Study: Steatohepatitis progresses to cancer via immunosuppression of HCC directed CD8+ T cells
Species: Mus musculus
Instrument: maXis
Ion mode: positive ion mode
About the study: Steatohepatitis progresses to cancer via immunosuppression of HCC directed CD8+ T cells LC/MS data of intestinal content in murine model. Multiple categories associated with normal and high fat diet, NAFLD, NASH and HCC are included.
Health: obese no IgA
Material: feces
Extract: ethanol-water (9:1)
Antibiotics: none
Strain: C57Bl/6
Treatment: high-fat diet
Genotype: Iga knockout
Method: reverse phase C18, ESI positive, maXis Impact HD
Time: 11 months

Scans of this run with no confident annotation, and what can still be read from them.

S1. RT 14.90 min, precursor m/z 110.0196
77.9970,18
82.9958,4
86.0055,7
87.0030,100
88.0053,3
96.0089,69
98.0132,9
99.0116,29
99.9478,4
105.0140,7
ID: Likely magnesium adduct ion: MgC2H7O2Na+.

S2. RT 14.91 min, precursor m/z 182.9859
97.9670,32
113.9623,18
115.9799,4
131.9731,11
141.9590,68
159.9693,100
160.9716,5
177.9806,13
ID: Reads as inorganic or metal-containing ion.

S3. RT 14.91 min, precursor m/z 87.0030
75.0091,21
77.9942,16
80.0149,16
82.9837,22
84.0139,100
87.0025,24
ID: Reads as inorganic or metal-containing ion. A better scan would help confirm this.

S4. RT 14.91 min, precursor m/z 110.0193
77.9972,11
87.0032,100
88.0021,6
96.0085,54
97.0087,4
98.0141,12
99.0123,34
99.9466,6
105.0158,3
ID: Likely magnesium adduct ion: MgC2H7O2Na+.

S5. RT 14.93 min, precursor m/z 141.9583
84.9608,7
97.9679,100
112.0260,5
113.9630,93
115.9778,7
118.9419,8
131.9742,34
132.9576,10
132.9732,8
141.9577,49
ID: Reads as inorganic or metal-containing ion.

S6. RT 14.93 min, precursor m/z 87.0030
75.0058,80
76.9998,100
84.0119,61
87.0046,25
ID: Reads as inorganic or metal-containing ion. A better scan would help confirm this.

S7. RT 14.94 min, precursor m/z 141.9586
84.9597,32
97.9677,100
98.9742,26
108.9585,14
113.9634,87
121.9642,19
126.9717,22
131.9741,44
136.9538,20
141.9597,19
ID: Reads as inorganic or metal-containing ion.

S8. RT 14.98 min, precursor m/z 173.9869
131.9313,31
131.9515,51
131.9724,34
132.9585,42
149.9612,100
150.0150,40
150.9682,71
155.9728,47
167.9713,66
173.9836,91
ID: Reads as inorganic or metal-containing ion.

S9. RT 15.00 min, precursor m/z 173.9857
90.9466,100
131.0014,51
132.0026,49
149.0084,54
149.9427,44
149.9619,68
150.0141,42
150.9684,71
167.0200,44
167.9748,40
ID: Reads as inorganic or metal-containing ion.

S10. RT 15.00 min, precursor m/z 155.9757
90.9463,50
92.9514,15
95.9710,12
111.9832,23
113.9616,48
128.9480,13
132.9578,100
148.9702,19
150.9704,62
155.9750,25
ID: Reads as inorganic or metal-containing ion.
